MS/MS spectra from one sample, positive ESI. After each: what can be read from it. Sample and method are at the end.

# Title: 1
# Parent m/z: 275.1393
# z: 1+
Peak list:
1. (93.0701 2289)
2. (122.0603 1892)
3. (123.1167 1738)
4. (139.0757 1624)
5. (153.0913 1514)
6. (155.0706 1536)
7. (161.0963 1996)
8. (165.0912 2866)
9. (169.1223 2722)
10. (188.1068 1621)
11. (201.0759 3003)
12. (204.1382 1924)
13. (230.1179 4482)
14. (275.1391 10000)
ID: Ion formula probably C15H19N2O3+. (p = 0.67). Observed at 263 s.
Fragment ions: 275.1391 C15H19N2O3+ precursor | 230.1179 C14H16NO2+ (CH3NO lost) | 204.1382 C13H18NO+ (C2HNO2 lost) | 188.1068 C12H14NO+ (C3H5NO2 lost) | 165.0912 C10H13O2+ (C5H6N2O lost) | 161.0963 C11H13O+ (C4H6N2O2 lost) | 155.0706 C8H11O3+ (C7H8N2 lost) | 153.0913 C9H13O2+ (C6H6N2O lost) | 139.0757 C8H11O2+ (C7H8N2O lost) | 123.1167 C9H15+ (C6H4N2O3 lost) | 122.0603 C7H8NO+ (C8H11NO2 lost) | 93.0701 C7H9+ (C8H10N2O3 lost)

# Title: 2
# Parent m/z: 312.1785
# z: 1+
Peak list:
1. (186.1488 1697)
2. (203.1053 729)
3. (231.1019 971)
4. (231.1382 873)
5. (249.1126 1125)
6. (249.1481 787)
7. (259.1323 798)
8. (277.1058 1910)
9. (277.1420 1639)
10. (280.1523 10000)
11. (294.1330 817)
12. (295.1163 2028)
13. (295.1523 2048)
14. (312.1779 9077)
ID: Precursor loses NH3 to 295.1523, CH4O to 280.1523, H2O + NH3 to 277.1420. Observed at 311 s.

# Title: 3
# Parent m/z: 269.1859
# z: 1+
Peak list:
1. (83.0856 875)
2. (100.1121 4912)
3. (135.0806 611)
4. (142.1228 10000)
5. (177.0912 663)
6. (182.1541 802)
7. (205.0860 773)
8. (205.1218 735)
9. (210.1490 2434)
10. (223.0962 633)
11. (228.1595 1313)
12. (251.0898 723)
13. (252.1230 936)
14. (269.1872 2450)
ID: Ion formula probably C14H25N2O3+. A better scan would help confirm this. (p = 0.74). Observed at 238 s.
Fragment ions: 269.1872 C14H25N2O3+ precursor | 228.1595 C12H22NO3+ (C2H3N lost) | 210.1490 C12H20NO2+ (C2H5NO lost) | 205.1218 C13H17O2+ (CH8N2O lost) | 182.1541 C11H20NO+ (C3H5NO2 lost) | 177.0912 C11H13O2+ (C3H12N2O lost) | 142.1228 C8H16NO+ (C6H9NO2 lost) | 135.0806 C9H11O+ (C5H14N2O2 lost) | 100.1121 C6H14N+ (C8H11NO3 lost) | 83.0856 C6H11+ (C8H14N2O3 lost)

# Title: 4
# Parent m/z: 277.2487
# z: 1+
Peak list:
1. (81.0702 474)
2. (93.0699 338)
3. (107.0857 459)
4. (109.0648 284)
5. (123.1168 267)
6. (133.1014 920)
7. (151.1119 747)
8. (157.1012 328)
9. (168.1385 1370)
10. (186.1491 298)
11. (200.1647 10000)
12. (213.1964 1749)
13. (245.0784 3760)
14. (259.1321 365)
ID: Not annotated. Observed at 412 s.

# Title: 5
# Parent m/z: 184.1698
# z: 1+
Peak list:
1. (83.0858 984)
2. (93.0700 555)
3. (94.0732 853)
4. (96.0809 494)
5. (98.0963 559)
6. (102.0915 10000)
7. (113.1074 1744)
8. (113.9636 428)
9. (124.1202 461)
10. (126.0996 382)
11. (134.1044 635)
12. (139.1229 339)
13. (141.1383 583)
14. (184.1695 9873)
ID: Ion C11H22NO+, likely [M+H]+ of C11H21NO; structure open. (p = 0.89). Observed at 472 s.
Fragment ions: 184.1695 C11H22NO+ precursor | 102.0915 C5H12NO+ (C6H10 lost) | 98.0963 C6H12N+ (C5H10O lost) | 96.0809 C6H10N+ (C5H12O lost) | 93.0700 C7H9+ (C4H13NO lost) | 83.0858 C6H11+ (C5H11NO lost)

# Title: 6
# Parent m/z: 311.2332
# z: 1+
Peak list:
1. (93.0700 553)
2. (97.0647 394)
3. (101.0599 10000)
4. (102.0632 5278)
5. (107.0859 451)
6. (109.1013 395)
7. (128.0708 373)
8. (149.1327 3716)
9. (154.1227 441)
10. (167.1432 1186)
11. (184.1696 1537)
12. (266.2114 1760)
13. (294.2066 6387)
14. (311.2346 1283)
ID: Ion formula probably C17H31N2O3+. (p = 0.82). Observed at 375 s.
Fragment ions: 311.2346 C17H31N2O3+ precursor | 294.2066 C17H28NO3+ (NH3 lost) | 266.2114 C16H28NO2+ (CH3NO lost) | 184.1696 C11H22NO+ (C6H9NO2 lost) | 167.1432 C11H19O+ (C6H12N2O2 lost) | 154.1227 C9H16NO+ (C8H15NO2 lost) | 149.1327 C11H17+ (C6H14N2O3 lost) | 107.0859 C8H11+ | 101.0599 C5H9O2+ | 93.0700 C7H9+

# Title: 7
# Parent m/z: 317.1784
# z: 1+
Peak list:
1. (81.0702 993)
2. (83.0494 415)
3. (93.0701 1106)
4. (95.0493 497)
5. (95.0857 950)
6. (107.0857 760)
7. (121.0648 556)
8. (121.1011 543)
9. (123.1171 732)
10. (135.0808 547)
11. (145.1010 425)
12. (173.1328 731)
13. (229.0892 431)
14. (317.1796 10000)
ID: Ion formula probably C16H29O4S+. This ion alone may not settle the call. (p = 0.54). Observed at 264 s.
Fragment ions: 317.1796 C16H29O4S+ precursor | 229.0892 C11H17O3S+ (C5H12O lost) | 173.1328 C13H17+ (C3H12O4S lost) | 145.1010 C11H13+ (C5H16O4S lost) | 135.0808 C9H11O+ (C7H18O3S lost) | 123.1171 C9H15+ (C7H14O4S lost) | 121.1011 C9H13+ (C7H16O4S lost) | 121.0648 C8H9O+ (C8H20O3S lost) | 107.0857 C8H11+ | 95.0857 C7H11+ | 95.0493 C6H7O+ | 93.0701 C7H9+ | 83.0494 C5H7O+ | 81.0702 C6H9+

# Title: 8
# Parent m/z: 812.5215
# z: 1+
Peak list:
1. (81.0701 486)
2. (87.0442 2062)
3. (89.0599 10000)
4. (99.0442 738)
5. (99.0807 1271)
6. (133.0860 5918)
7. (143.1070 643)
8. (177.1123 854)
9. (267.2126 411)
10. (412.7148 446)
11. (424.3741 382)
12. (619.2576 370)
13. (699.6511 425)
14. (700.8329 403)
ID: Ion C36H78NO18+, likely [M+NH4]+ of C36H74O18; structure open. Likely class: Organooxygen compounds. (p = 0.89). Observed at 357 s.
Fragment ions: 177.1123 C8H17O4+ | 143.1070 C8H15O2+ | 133.0860 C6H13O3+ | 99.0807 C6H11O+ | 99.0442 C5H7O2+ | 89.0599 C4H9O2+ | 87.0442 C4H7O2+ | 81.0701 C6H9+
Structure candidates for C36H74O18 [M+NH4]+, most likely first: 0.30 CCC(COCCOCCOCCOCCOCCO)(COCCOCCOCCOCCOCCO)COCCOCCOCCOCCOCCO | 0.05 CCC(COCCOCCOCCOCCO)(COCCOCCOCCOCCO)COCCOCCOCCOCCOCCOCCOCCO (in silico) | 0.04 CCC(CO)(COCCOCCOCCOCCOCCOCCOCCO)COCCOCCOCCOCCOCCOCCOCCOCCO (in silico) | 0.61 none of these

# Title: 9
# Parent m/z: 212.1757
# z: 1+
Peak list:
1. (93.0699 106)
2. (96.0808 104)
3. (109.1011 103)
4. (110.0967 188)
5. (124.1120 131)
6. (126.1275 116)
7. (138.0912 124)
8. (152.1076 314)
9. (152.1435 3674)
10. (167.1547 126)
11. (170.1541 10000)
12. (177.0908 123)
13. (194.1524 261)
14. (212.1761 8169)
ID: Ion C11H22N3O+, likely [M+H]+ of C11H21N3O; structure open. (p = 0.82). Observed at 325 s.
Fragment ions: 212.1761 C11H22N3O+ precursor | 170.1541 C10H20NO+ (CH2N2 lost) | 152.1435 C10H18N+ (CH4N2O lost)

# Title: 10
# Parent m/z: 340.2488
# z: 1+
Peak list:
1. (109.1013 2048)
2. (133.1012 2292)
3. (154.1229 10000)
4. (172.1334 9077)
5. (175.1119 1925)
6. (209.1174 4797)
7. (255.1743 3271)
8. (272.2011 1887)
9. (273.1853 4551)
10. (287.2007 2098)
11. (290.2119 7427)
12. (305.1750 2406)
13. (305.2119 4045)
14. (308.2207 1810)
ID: Ion C19H34NO4+, likely [M+H]+ of C19H33NO4; structure open. (p = 0.87). Observed at 471 s.
Fragment ions: 305.2119 C19H29O3+ (H2O + NH3 lost) | 290.2119 C18H28NO2+ (CH6O2 lost) | 287.2007 C19H27O2+ (2 H2O + NH3 lost) | 273.1853 C18H25O2+ (CH9NO2 lost) | 272.2011 C18H26NO+ (CH8O3 lost) | 255.1743 C18H23O+ (CH11NO3 lost) | 209.1174 C12H17O3+ (C7H17NO lost) | 175.1119 C12H15O+ (C7H19NO3 lost) | 172.1334 C9H18NO2+ (C10H16O2 lost) | 154.1229 C9H16NO+ (C10H18O3 lost) | 133.1012 C10H13+ | 109.1013 C8H13+

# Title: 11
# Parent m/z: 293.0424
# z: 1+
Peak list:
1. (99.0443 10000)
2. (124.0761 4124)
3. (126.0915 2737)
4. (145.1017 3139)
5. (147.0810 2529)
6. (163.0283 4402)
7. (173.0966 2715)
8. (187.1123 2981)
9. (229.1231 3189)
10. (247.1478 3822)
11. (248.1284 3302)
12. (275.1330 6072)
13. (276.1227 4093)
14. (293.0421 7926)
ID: Composition C12H14KO6+; not identified further. This ion alone may not settle the call. Observed at 271 s.

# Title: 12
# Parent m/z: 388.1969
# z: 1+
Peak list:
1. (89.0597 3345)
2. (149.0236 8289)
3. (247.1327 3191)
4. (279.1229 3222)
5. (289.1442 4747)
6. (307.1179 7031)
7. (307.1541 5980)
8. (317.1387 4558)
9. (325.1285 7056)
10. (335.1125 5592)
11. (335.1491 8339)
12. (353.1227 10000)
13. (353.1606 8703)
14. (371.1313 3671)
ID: Ion C18H30NO8+, likely [M+NH4]+ of C18H26O8; structure open. (p = 0.93). Observed at 299 s.
Fragment ions: 353.1606 C18H25O7+ (H2O + NH3 lost) | 335.1491 C18H23O6+ (2 H2O + NH3 lost) | 325.1285 C16H21O7+ (C2H9NO lost) | 317.1387 C18H21O5+ (H9NO3 lost) | 307.1541 C17H23O5+ (CH7NO3 lost) | 307.1179 C16H19O6+ (C2H11NO2 lost) | 289.1442 C17H21O4+ (CH9NO4 lost) | 279.1229 C15H19O5+ (C3H11NO3 lost) | 247.1327 C15H19O3+ (C3H11NO5 lost) | 149.0236 C8H5O3+ | 89.0597 C4H9O2+

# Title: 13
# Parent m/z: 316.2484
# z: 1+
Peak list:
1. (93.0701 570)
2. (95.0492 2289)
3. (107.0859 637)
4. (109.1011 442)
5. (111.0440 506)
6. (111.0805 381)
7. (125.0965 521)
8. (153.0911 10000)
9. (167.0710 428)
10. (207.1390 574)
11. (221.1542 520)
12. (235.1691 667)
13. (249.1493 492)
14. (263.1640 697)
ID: Ion formula probably C17H34NO4+. (p = 0.56). Observed at 458 s.
Fragment ions: 235.1691 C15H23O2+ (C2H11NO2 lost) | 221.1542 C14H21O2+ (C3H13NO2 lost) | 167.0710 C9H11O3+ (C8H23NO lost) | 153.0911 C9H13O2+ (C8H21NO2 lost) | 125.0965 C8H13O+ (C9H21NO3 lost) | 111.0440 C6H7O2+ | 109.1011 C8H13+ | 107.0859 C8H11+ | 95.0492 C6H7O+ | 93.0701 C7H9+

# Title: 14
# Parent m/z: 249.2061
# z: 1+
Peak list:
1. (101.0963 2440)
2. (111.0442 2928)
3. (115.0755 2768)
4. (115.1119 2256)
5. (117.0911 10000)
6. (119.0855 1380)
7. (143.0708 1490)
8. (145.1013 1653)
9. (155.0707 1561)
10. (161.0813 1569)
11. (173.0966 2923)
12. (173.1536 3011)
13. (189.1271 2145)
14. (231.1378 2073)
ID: Ion C13H29O4+, likely [M+H]+ of C13H28O4; structure open. (p = 0.89). Observed at 484 s.
Fragment ions: 173.1536 C10H21O2+ (C3H8O2 lost) | 119.0855 C9H11+ (C4H18O4 lost) | 117.0911 C6H13O2+ (C7H16O2 lost) | 115.1119 C7H15O+ (C6H14O3 lost) | 115.0755 C6H11O2+ (C7H18O2 lost) | 101.0963 C6H13O+ (C7H16O3 lost)

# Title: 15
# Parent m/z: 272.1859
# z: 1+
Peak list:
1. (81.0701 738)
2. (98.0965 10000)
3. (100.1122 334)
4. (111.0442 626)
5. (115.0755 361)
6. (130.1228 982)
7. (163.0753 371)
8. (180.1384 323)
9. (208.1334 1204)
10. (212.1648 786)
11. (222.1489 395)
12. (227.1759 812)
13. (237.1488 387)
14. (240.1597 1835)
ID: Ion C14H26NO4+, likely [M+H]+ of C14H25NO4; structure open. (p = 0.85). Observed at 384 s.
Fragment ions: 240.1597 C13H22NO3+ (CH4O lost) | 212.1648 C12H22NO2+ (C2H4O2 lost) | 208.1334 C12H18NO2+ (C2H8O2 lost) | 130.1228 C7H16NO+ (C7H10O3 lost) | 111.0442 C6H7O2+ (C8H19NO2 lost) | 98.0965 C6H12N+ (C8H14O4 lost) | 81.0701 C6H9+ (C8H17NO4 lost)

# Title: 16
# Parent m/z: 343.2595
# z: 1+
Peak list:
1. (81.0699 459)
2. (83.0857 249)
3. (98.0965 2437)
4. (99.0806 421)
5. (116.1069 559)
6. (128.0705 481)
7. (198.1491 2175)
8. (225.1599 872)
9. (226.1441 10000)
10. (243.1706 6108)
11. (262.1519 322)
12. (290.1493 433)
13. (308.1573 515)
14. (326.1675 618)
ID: Ion formula probably C18H35N2O4+. (p = 0.85). Observed at 384 s.
Fragment ions: 243.1706 C12H23N2O3+ (C6H12O lost) | 226.1441 C12H20NO3+ (C6H15NO lost) | 225.1599 C12H21N2O2+ (C6H14O2 lost) | 198.1491 C11H20NO2+ (C7H15NO2 lost) | 128.0705 C6H10NO2+ | 116.1069 C6H14NO+ | 99.0806 C6H11O+ | 98.0965 C6H12N+ | 81.0699 C6H9+

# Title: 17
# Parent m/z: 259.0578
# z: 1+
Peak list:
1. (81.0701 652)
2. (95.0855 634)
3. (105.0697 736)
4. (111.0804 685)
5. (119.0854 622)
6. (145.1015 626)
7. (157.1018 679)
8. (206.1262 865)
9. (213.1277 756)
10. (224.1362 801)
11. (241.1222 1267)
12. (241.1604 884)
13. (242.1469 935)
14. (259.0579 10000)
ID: Ion formula probably C12H12NaO5+. This ion alone may not settle the call. Observed at 401 s.

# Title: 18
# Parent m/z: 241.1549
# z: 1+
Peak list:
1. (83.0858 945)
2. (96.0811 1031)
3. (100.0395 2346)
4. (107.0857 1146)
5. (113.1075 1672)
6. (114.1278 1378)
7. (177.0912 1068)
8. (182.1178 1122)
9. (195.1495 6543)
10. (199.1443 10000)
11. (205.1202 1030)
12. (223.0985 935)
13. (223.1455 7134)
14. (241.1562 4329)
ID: Ion C12H21N2O3+, likely [M+H]+ of C12H20N2O3; structure open. (p = 0.80). Observed at 245 s.
Fragment ions: 241.1562 C12H21N2O3+ precursor | 199.1443 C10H19N2O2+ (C2H2O lost) | 195.1495 C11H19N2O+ (CH2O2 lost) | 182.1178 C10H16NO2+ (C2H5NO lost) | 177.0912 C11H13O2+ (CH8N2O lost) | 114.1278 C7H16N+ (C5H5NO3 lost) | 113.1075 C6H13N2+ (C6H8O3 lost) | 107.0857 C8H11+ (C4H10N2O3 lost) | 100.0395 C4H6NO2+ (C8H15NO lost) | 96.0811 C6H10N+ (C6H11NO3 lost) | 83.0858 C6H11+ (C6H10N2O3 lost)

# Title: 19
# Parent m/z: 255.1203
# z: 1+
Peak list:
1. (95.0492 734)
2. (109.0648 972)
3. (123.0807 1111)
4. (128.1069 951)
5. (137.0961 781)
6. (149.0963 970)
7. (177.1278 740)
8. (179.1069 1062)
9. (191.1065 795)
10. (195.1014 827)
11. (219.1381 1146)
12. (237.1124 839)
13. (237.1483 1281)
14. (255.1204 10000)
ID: Ion C11H20NaO5+, likely [M+Na]+ of C11H20O5; structure open. This ion alone may not settle the call. (p = 0.89). Observed at 326 s.
Fragment ions: 255.1204 C11H20NaO5+ precursor | 195.1014 C11H15O3+ (H5NaO2 lost) | 179.1069 C11H15O2+ (H5NaO3 lost) | 149.0963 C10H13O+ (CH7NaO4 lost) | 137.0961 C9H13O+ (C2H7NaO4 lost) | 123.0807 C8H11O+ (C3H9NaO4 lost) | 109.0648 C7H9O+ (C4H11NaO4 lost) | 95.0492 C6H7O+ (C5H13NaO4 lost)

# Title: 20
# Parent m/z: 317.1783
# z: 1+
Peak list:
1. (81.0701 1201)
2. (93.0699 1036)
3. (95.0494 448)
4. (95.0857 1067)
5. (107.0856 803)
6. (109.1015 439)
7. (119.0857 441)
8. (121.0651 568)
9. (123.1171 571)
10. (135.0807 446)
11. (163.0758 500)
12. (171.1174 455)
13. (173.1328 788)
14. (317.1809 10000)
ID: Ranked ion formulas (unconfirmed): C16H29O4S+ 0.73; C19H26ClN2+ 0.27. If right, neutral C16H28O4S, [M+H]+. If C16H29O4S+: peaks explained: 173.1328 C13H17+, 171.1174 C13H15+, 163.0758 C10H11O2+, 135.0807 C9H11O+, 123.1171 C9H15+, 121.0651 C8H9O+, 119.0857 C9H11+, 109.1015 C8H13+, 107.0856 C8H11+, 95.0857 C7H11+, 95.0494 C6H7O+, 93.0699 C7H9+, 81.0701 C6H9+. Observed at 292 s.

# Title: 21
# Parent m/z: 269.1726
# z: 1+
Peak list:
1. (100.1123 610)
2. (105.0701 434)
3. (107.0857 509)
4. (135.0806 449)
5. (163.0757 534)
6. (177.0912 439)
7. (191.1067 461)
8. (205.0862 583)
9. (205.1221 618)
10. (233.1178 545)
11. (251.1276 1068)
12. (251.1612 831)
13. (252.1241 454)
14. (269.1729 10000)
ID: Precursor loses H2O to 251.1612. Small ions: 100.1123 C6H14N+. Observed at 256 s.

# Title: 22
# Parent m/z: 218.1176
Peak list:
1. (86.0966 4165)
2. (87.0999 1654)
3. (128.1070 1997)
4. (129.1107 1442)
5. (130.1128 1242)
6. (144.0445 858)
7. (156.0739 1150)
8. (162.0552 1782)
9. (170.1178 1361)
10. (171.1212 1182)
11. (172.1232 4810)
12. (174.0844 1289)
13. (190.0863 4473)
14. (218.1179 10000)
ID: Ion formula probably C13H16NO2+. Observed at 426 s.

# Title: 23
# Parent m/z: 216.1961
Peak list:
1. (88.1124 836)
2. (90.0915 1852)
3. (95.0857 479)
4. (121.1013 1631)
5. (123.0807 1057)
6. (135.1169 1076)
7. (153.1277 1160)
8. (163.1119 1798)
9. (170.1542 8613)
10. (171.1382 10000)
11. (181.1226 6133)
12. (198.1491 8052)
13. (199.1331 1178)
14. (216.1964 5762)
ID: Composition C12H26NO2+; not identified further. (p = 1.00). Observed at 350 s.
Fragment ions: 216.1964 C12H26NO2+ precursor | 171.1382 C10H19O2+ (C2H7N lost) | 170.1542 C10H20NO+ (C2H6O lost) | 153.1277 C10H17O+ (C2H9NO lost) | 135.1169 C10H15+ (C2H11NO2 lost) | 121.1013 C9H13+ (C3H13NO2 lost) | 95.0857 C7H11+ (C5H15NO2 lost) | 90.0915 C4H12NO+ (C8H14O lost) | 88.1124 C5H14N+ (C7H12O2 lost)
Structure candidates for C12H22O2 [M+NH4]+, most likely first: 0.30 5-Dodecanolide, CCCCCCCC1CCCC(=O)O1 | 0.70 none of these

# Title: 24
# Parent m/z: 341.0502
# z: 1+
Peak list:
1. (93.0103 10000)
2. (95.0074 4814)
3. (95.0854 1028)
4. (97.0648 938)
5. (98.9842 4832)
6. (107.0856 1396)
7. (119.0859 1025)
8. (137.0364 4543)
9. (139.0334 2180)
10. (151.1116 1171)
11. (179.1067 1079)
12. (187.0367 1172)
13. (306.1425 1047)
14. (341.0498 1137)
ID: Small ions: 119.0859 C9H11+, 107.0856 C8H11+, 97.0648 C6H9O+, 95.0854 C7H11+. Observed at 393 s.

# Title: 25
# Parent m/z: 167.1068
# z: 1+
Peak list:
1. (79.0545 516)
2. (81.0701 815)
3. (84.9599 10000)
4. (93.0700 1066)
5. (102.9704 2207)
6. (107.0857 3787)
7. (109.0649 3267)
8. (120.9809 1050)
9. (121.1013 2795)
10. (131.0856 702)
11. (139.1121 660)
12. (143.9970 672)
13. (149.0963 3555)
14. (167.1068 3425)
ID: Ion C10H15O2+, likely [M+H]+ of C10H14O2; structure open. (p = 0.83). Observed at 463 s.
Fragment ions: 167.1068 C10H15O2+ precursor | 149.0963 C10H13O+ (H2O lost) | 139.1121 C9H15O+ (CO lost) | 131.0856 C10H11+ (2 H2O lost) | 121.1013 C9H13+ (CH2O2 lost) | 109.0649 C7H9O+ (C3H6O lost) | 107.0857 C8H11+ (C2H4O2 lost) | 93.0700 C7H9+ (C3H6O2 lost) | 81.0701 C6H9+ (C4H6O2 lost) | 79.0545 C6H7+ (C4H8O2 lost)

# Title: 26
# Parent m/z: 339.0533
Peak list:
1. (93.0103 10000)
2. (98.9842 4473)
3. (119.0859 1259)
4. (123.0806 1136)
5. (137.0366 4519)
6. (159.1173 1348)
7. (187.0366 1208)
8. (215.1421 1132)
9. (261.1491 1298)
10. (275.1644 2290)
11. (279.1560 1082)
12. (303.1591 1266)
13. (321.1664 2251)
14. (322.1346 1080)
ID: Ion formula probably C11H22Cl3O5+. (p = 0.64). Observed at 394 s.
Fragment ions: 187.0366 C5H12ClO5+ (C6H10Cl2 lost) | 137.0366 C5H10ClO2+ | 123.0806 C8H11O+ | 119.0859 C9H11+ | 98.9842 CH4ClO3+ | 93.0103 C3H6ClO+
Structure candidates for C11H21Cl3O5 [M+H]+, most likely first: 0.12 OC(CCl)COCCOCC(CCl)OCC(O)CCl | 0.88 none of these

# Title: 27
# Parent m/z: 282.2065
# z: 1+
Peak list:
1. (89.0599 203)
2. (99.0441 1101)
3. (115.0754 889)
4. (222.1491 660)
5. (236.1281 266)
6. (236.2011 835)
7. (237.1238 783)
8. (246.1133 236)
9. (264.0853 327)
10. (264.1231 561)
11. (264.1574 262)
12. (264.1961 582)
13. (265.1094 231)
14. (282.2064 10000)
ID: Ion formula probably C16H28NO3+. (p = 0.89). Observed at 230 s.
Fragment ions: 282.2064 C16H28NO3+ precursor | 264.1961 C16H26NO2+ (H2O lost) | 236.2011 C15H26NO+ (CH2O2 lost) | 222.1491 C13H20NO2+ (C3H8O lost) | 115.0754 C6H11O2+ (C10H17NO lost) | 99.0441 C5H7O2+ (C11H21NO lost)

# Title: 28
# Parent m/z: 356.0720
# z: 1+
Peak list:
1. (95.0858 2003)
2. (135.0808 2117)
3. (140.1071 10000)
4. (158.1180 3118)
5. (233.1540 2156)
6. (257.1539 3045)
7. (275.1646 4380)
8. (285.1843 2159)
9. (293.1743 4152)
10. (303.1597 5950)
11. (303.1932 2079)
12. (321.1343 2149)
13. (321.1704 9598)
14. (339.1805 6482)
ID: Small ions: 140.1071 C8H14NO+, 135.0808 C9H11O+, 95.0858 C7H11+. Observed at 423 s.

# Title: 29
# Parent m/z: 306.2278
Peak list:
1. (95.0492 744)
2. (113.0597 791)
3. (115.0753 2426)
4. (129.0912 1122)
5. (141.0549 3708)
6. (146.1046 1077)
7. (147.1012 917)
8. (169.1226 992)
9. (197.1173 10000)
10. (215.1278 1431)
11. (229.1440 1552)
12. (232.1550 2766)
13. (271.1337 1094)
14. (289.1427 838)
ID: Ion formula probably C15H32NO5+. This spectrum alone may not be enough to confirm it. Observed at 438 s.

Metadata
Source given for the study: environmental samples
Mass spectrometer: Q Exactive
This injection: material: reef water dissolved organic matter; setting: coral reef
Study: Moorea2021 Diel PearlJam Recharge
MassIVE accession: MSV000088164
